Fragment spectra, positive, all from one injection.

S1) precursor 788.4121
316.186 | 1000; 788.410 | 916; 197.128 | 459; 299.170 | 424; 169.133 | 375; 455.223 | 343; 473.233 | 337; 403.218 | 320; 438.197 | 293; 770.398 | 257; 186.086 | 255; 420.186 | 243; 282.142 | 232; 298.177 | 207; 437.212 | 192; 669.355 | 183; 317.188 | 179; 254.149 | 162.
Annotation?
Tentative composition C33H58N9O13+. tR 3.3 min.
Peaks:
  788.410 = C33H58N9O13+ precursor
  770.398 = C33H56N9O12+ (loss of H2O)
  669.355 = C29H49N8O10+
  254.149 = C12H20N3O3+
  197.128 = C10H17N2O2+
  169.133 = C9H17N2O+

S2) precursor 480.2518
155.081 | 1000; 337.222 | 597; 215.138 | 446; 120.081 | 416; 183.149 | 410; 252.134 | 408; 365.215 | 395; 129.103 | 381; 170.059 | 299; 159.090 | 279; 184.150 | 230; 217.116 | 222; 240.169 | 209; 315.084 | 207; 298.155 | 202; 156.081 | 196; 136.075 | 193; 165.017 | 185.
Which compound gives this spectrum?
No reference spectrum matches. Formula: undetermined. Fragments with one fitting formula: 156.081 C11H10N+, 129.103 C6H13N2O+, 120.081 C8H10N+. tR 3.4 min.

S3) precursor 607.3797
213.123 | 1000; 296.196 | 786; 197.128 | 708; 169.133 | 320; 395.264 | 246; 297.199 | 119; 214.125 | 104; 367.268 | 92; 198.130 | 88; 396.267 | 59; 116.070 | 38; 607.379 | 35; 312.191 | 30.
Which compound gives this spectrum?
[M+H]+ of C30H50N6O7; a weak lead is CC(C)C(NC(=O)C1CCCN1)C(=O)NC(C(=O)NC(C(=O)N1CCCC1C(=O)N1CCCC1C(=O)O)C(C)C)C(C)C or something close to it. Class: Polypeptides. tR 3.5 min.
Possible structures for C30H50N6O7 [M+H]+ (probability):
  CC(C)C(NC(=O)C1CCCN1)C(=O)NC(C(=O)NC(C(=O)N1CCCC1C(=O)N1CCCC1C(=O)O)C(C)C)C(C)C 65%
  CC(C)C(N)C(=O)N1CCCC1C(=O)NC(C(=O)NC(C(=O)N1CCCC1C(=O)N1CCCC1C(=O)O)C(C)C)C(C)C (in silico) 4%
  something else 31%
Peaks:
  607.379 = C30H51N6O7+ precursor
  395.264 = C20H35N4O4+
  296.196 = C15H26N3O3+
  213.123 = C10H17N2O3+
  197.128 = C10H17N2O2+
  169.133 = C9H17N2O+

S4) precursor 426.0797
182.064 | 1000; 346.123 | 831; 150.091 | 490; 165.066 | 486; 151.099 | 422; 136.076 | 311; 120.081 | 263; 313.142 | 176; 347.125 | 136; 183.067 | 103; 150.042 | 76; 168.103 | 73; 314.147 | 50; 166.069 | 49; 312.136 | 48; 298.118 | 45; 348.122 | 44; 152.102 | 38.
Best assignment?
C17H20N3O6S2+; most likely C17H19N3O6S2 as [M+H]+. No structure assigned. tR 3.6 min.
Peaks:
  346.123 = C17H20N3O3S+ (loss of SO3)
  313.142 = C17H19N3O3+•
  312.136 = C17H18N3O3+
  298.118 = C16H16N3O3+
  182.064 = C9H12NOS+
  165.066 = C8H9N2O2+
  151.099 = C9H13NO+•
  150.091 = C9H12NO+
  136.076 = C8H10NO+
  120.081 = C8H10N+

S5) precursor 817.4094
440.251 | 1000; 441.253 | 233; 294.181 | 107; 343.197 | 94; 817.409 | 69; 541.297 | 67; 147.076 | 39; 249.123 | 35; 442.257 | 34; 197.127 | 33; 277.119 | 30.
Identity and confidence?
Tentative composition C38H57N8O12+. tR 3.6 min.
Possible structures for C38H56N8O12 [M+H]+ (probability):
  CC(C)C(NC(=O)C1CCCN1C(=O)C1CCCN1C(=O)C(NC(=O)C(Cc1ccccc1)NC(=O)C(N)CCC(=O)O)C(C)O)C(=O)NC(CCC(N)=O)C(=O)O (in silico) 15%
  something else 85%
Peaks:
  817.409 = C38H57N8O12+ precursor
  294.181 = C15H24N3O3+

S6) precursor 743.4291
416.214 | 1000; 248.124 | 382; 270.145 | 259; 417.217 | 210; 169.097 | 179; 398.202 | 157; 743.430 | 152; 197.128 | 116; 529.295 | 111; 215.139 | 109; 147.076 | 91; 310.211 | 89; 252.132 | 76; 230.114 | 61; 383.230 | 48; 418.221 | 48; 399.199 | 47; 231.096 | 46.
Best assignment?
C33H59N8O11+; most likely C33H58N8O11 as [M+H]+. No structure assigned. Class: Polypeptides. tR 3.6 min.
Peaks:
  743.430 = C33H59N8O11+ precursor
  310.211 = C16H28N3O3+
  231.096 = C9H15N2O5+
  215.139 = C10H19N2O3+
  197.128 = C10H17N2O2+
  169.097 = C8H13N2O2+
  147.076 = C5H11N2O3+

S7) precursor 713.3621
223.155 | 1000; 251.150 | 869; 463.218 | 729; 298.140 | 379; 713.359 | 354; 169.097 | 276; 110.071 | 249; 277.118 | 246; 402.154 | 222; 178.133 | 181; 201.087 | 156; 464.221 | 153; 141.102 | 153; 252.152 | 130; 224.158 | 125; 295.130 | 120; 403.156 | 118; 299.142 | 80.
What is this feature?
C34H49N8O9+; most likely C34H48N8O9 as [M+H]+. No structure assigned. Class: Polypeptides. tR 3.7 min.
Possible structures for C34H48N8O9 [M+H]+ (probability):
  CCC(C)C(NC(=O)C(N)Cc1cnc[nH]1)C(=O)N1CCCC1C(=O)NC(C)C(=O)NC(CCC(=O)O)C(=O)NC(Cc1ccccc1)C(=O)O (in silico) 11%
  CC(C)CC(NC(=O)C(N)Cc1cnc[nH]1)C(=O)N1CCCC1C(=O)NC(C)C(=O)NC(CCC(=O)O)C(=O)NC(Cc1ccccc1)C(=O)O (in silico) 3%
  something else 86%
Peaks:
  713.359 = C34H49N8O9+ precursor
  178.133 = C10H16N3+
  169.097 = C8H13N2O2+
  141.102 = C7H13N2O+
  110.071 = C5H8N3+

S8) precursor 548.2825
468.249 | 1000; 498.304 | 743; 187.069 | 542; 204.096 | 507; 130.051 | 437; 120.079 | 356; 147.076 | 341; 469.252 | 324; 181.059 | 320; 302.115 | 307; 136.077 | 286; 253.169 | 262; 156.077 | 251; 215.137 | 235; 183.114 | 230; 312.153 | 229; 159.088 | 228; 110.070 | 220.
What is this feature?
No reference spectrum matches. Formula: undetermined. Fragments with one fitting formula: 147.076 C5H11N2O3+. tR 3.7 min.

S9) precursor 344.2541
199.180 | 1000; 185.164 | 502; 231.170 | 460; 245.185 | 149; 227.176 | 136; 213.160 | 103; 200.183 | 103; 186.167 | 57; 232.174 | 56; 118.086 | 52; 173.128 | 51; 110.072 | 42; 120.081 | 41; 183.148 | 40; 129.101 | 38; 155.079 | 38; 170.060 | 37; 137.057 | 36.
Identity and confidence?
C17H34N3O4+; most likely C17H33N3O4 as [M+H]+. No structure assigned. tR 3.7 min.
Possible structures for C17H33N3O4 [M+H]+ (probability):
  Leu-Leu-Val, CC(C)CC(N)C(=O)NC(CC(C)C)C(=O)NC(C(=O)O)C(C)C 8%
  Ile-Leu-Val, CCC(C)C(N)C(=O)NC(CC(C)C)C(=O)NC(C(=O)O)C(C)C 3%
  something else 89%
Peaks:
  245.185 = C12H25N2O3+ (loss of C5H9NO)
  231.170 = C11H23N2O3+
  227.176 = C12H23N2O2+
  213.160 = C11H21N2O2+
  199.180 = C11H23N2O+
  185.164 = C10H21N2O+
  183.148 = C10H19N2O+
  173.128 = C8H17N2O2+
  120.081 = C8H10N+
  118.086 = C5H12NO2+
  110.072 = C5H8N3+

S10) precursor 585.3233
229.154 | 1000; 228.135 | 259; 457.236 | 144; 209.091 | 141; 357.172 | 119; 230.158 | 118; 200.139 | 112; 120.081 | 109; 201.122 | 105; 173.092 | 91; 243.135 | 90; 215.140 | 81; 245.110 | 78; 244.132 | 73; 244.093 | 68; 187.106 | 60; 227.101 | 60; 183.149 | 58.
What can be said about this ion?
C26H45N6O9+; most likely C26H44N6O9 as [M+H]+. No structure assigned. Class: Polypeptides. A better scan would help confirm this. tR 3.8 min.
Peaks:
  357.172 = C10H25N6O8+
  245.110 = C5H17N4O7+
  244.093 = C9H14N3O5+
  243.135 = C12H15N6+
  229.154 = C11H21N2O3+
  215.140 = C10H19N2O3+
  209.091 = C10H13N2O3+
  200.139 = C9H18N3O2+
  183.149 = C10H19N2O+
  173.092 = C7H13N2O3+
  120.081 = C8H10N+

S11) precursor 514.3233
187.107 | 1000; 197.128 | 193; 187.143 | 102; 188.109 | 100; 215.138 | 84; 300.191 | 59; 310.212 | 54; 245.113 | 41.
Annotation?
C24H44N5O7+; most likely C24H43N5O7 as [M+H]+. No structure assigned. tR 3.9 min.
Peaks:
  310.212 = C16H28N3O3+
  300.191 = C14H26N3O4+
  245.113 = C10H17N2O5+
  215.138 = C10H19N2O3+
  197.128 = C10H17N2O2+
  187.143 = C9H19N2O2+
  187.107 = C8H15N2O3+

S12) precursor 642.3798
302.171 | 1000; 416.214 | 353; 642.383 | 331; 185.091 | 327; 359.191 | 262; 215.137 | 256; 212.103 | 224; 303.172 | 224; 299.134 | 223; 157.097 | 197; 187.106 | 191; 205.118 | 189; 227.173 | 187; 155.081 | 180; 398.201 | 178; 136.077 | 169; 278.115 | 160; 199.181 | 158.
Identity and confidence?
C29H52N7O9+; most likely C29H51N7O9 as [M+H]+. No structure assigned. A better scan would help confirm this. tR 3.9 min.
Peaks:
  642.383 = C29H52N7O9+ precursor
  416.214 = C17H30N5O7+
  359.191 = C15H27N4O6+
  212.103 = C9H14N3O3+
  199.181 = C11H23N2O+
  187.106 = C8H15N2O3+
  185.091 = C8H13N2O3+
  157.097 = C7H13N2O2+
  155.081 = C7H11N2O2+
  136.077 = C8H10NO+

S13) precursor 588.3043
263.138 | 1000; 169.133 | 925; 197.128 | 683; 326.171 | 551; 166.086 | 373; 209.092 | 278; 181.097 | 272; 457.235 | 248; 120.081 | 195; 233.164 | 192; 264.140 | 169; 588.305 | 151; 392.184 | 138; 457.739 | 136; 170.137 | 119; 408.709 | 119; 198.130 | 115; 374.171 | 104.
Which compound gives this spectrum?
[M+H]+ of C29H41N5O8; probably CC(C)C(NC(=O)C1CCCN1)C(=O)NC(CCC(=O)O)C(=O)N1CCCC1C(=O)NC(Cc1ccccc1)C(=O)O or a near isomer. Class: Polypeptides. tR 3.9 min.
Possible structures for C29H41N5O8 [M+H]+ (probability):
  CC(C)C(NC(=O)C1CCCN1)C(=O)NC(CCC(=O)O)C(=O)N1CCCC1C(=O)NC(Cc1ccccc1)C(=O)O 77%
  something else 23%
Peaks:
  588.305 = C29H42N5O8+ precursor
  392.184 = C24H26NO4+
  374.171 = C19H24N3O5+
  326.171 = C15H24N3O5+
  263.138 = C14H19N2O3+
  233.164 = C14H21N2O+
  209.092 = C10H13N2O3+
  197.128 = C10H17N2O2+
  181.097 = C9H13N2O2+
  169.133 = C9H17N2O+
  166.086 = C9H12NO2+
  120.081 = C8H10N+

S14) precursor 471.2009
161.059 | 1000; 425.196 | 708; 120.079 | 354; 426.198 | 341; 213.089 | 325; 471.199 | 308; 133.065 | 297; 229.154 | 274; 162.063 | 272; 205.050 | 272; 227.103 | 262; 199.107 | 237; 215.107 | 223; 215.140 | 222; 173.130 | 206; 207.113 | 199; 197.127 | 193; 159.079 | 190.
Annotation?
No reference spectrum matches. Formula: undetermined. Losses from the precursor: CH2O2 to 425.196. tR 3.9 min.

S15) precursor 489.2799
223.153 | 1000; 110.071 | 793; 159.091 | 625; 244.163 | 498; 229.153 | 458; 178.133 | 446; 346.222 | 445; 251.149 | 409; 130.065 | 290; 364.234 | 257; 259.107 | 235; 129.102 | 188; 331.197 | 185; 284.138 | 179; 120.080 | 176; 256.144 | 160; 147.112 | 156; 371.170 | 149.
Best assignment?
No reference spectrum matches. Formula: undetermined. Fragments with one fitting formula: 159.091 C10H11N2+, 147.112 C6H15N2O2+, 130.065 C9H8N+, 110.071 C5H8N3+. tR 3.9 min.

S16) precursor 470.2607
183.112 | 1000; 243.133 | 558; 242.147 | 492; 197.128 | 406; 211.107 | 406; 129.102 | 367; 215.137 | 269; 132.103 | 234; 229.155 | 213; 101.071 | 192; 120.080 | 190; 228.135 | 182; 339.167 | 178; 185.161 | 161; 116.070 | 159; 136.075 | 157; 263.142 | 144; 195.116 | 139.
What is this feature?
C21H36N5O7+; most likely C21H35N5O7 as [M+H]+. No structure assigned. tR 4.0 min.
Possible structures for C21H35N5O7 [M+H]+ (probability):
  CC(C)CC(NC(=O)C(CCC(N)=O)NC(=O)C(NC(=O)C1CCC(=O)N1)C(C)C)C(=O)O (in silico) 8%
  CCC(C)C(NC(=O)C(CCC(N)=O)NC(=O)C(NC(=O)C1CCC(=O)N1)C(C)C)C(=O)O (in silico) 7%
  something else 85%
Peaks:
  243.133 = C11H19N2O4+
  242.147 = C6H20N5O5+
  229.155 = C11H21N2O3+
  211.107 = C10H15N2O3+
  197.128 = C10H17N2O2+
  195.116 = C15H15+
  183.112 = C9H15N2O2+
  136.075 = C8H10NO+
  129.102 = C6H13N2O+
  120.080 = C8H10N+
  116.070 = C5H10NO2+
  101.071 = C4H9N2O+

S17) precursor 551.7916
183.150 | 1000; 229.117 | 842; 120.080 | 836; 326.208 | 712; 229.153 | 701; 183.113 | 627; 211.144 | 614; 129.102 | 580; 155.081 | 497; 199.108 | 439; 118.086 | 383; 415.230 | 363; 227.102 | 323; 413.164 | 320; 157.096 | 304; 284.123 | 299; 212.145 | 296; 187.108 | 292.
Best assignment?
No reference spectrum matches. Formula: undetermined. Fragments with one fitting formula: 120.080 C8H10N+, 118.086 C5H12NO2+. tR 4.1 min.

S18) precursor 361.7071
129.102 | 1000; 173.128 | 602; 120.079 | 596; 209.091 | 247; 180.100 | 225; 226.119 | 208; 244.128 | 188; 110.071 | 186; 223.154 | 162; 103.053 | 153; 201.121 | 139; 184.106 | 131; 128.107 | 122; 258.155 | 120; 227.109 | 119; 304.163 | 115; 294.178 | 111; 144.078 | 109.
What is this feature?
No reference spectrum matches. Formula: undetermined. Fragments with one fitting formula: 128.107 C7H14NO+, 110.071 C5H8N3+. tR 4.2 min.

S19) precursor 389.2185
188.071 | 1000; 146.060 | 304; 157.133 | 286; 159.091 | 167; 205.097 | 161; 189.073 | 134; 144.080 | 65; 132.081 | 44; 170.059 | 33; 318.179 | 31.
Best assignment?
[M+H]+ of C20H28N4O4; a weak lead is CC(C)CC(NC(=O)C(C)N)C(=O)NC(Cc1c[nH]c2ccccc12)C(=O)O or something close to it. Class: Polypeptides. tR 4.2 min.
Possible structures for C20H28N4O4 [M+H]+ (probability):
  CC(C)CC(NC(=O)C(C)N)C(=O)NC(Cc1c[nH]c2ccccc12)C(=O)O 31%
  CCC(C)C(NC(=O)C(C)N)C(=O)NC(Cc1c[nH]c2ccccc12)C(=O)O 4%
  something else 65%
Peaks:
  205.097 = C11H13N2O2+
  188.071 = C11H10NO2+
  159.091 = C10H11N2+
  157.133 = C8H17N2O+
  146.060 = C9H8NO+
  144.080 = C10H10N+
  132.081 = C9H10N+

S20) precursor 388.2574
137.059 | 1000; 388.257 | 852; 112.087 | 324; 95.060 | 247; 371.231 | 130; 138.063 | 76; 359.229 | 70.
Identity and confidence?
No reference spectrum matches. Formula candidates: C22H34N3O3+, score 0.62; C20H35N3NaO3+, score 0.26. If right, neutral C22H33N3O3, [M+H]+. If C22H34N3O3+: assigned ions: 371.231 C22H31N2O3+, 137.059 C8H9O2+, 112.087 C5H10N3+, 95.060 C5H7N2+. Losses from the precursor: NH3 to 371.231. tR 4.3 min.

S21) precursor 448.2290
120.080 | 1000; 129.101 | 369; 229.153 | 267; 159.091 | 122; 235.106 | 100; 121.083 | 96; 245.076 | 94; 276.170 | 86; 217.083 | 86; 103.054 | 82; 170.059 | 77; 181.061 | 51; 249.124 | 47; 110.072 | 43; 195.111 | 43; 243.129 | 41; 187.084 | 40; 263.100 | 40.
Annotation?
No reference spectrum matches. Formula: undetermined. Fragments with one fitting formula: 159.091 C10H11N2+, 103.054 C8H7+. tR 4.3 min.

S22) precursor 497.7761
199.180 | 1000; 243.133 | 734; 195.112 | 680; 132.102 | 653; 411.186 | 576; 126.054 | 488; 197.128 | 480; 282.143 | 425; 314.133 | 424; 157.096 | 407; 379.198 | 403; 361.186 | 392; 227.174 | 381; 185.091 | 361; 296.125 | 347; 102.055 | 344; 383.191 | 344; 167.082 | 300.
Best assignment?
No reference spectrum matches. Formula: undetermined. Fragments with one fitting formula: 132.102 C6H14NO2+, 102.055 C4H8NO2+. tR 4.3 min.

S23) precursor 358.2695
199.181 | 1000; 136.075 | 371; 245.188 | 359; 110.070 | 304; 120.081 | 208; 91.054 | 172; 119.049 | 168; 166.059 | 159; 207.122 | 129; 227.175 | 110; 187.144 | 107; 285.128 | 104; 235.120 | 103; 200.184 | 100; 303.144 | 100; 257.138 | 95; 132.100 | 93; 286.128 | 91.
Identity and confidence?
Tentative composition C18H36N3O4+. A better scan would help confirm this. tR 4.4 min.
Possible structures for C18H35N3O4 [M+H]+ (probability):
  Leu-leu-leu, CC(C)CC(N)C(=O)NC(CC(C)C)C(=O)NC(CC(C)C)C(=O)O 25%
  Ile-Ile-Ile, CCC(C)C(N)C(=O)NC(C(=O)NC(C(=O)O)C(C)CC)C(C)CC 12%
  Leu-Ile-Ile, CCC(C)C(NC(=O)C(NC(=O)C(N)CC(C)C)C(C)CC)C(=O)O 8%
  Leu-Leu-Ile, CCC(C)C(NC(=O)C(CC(C)C)NC(=O)C(N)CC(C)C)C(=O)O 5%
  Ile-Ile-Leu, CCC(C)C(N)C(=O)NC(C(=O)NC(CC(C)C)C(=O)O)C(C)CC 3%
  something else 47%
Peaks:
  227.175 = C12H23N2O2+
  199.181 = C11H23N2O+
  187.144 = C9H19N2O2+
  136.075 = C8H10NO+
  120.081 = C8H10N+
  119.049 = C8H7O+
  110.070 = C5H8N3+
  91.054 = C7H7+

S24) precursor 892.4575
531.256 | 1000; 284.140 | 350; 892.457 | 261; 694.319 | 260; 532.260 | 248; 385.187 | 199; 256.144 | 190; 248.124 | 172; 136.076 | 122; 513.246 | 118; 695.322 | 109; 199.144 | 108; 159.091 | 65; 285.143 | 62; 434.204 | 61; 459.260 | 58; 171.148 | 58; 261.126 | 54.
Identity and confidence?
[M+H]+ of C44H61N9O11; probably CC(C)C(N)C(=O)NC(C(=O)NC(Cc1ccc(O)cc1)C(=O)N1CCCC1C(=O)NC(Cc1c[nH]c2ccccc12)C(=O)NC(C(=O)NC(CCC(N)=O)C(=O)O)C(C)O)C(C)C or a near isomer. Class: Polypeptides. tR 4.4 min.
Possible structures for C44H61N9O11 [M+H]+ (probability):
  CC(C)C(N)C(=O)NC(C(=O)NC(Cc1ccc(O)cc1)C(=O)N1CCCC1C(=O)NC(Cc1c[nH]c2ccccc12)C(=O)NC(C(=O)NC(CCC(N)=O)C(=O)O)C(C)O)C(C)C 77%
  something else 23%
Peaks:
  892.457 = C44H62N9O11+ precursor
  284.140 = C16H18N3O2+
  256.144 = C15H18N3O+
  199.144 = C10H19N2O2+
  171.148 = C9H19N2O+
  159.091 = C10H11N2+
  136.076 = C8H10NO+

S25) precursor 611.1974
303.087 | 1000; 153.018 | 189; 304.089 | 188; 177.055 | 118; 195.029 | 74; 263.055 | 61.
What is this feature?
[M+H]+ of C28H34O15; a weak lead is Hesperidin, COc1ccc(C2CC(=O)c3c(O)cc(OC4OC(COC5OC(C)C(O)C(O)C5O)C(O)C(O)C4O)cc3O2)cc1O or something close to it. Class: Flavonoids. tR 4.5 min.
Possible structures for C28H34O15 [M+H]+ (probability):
  Hesperidin, COc1ccc(C2CC(=O)c3c(O)cc(OC4OC(COC5OC(C)C(O)C(O)C5O)C(O)C(O)C4O)cc3O2)cc1O 52%
  Neohesperidin, COc1ccc(C2CC(=O)c3c(O)cc(OC4OC(CO)C(O)C(O)C4OC4OC(C)C(O)C(O)C4O)cc3O2)cc1O 15%
  something else 33%
Peaks:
  303.087 = C16H15O6+
  263.055 = C13H11O6+
  195.029 = C9H7O5+
  177.055 = C10H9O3+
  153.018 = C7H5O4+

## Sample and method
The study covers: Homo sapiens, Rattus norvegicus
Mass spectrometer: maXis
Preparation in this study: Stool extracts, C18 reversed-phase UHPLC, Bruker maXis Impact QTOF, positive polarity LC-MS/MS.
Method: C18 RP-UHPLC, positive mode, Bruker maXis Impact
Material: stool
Dataset: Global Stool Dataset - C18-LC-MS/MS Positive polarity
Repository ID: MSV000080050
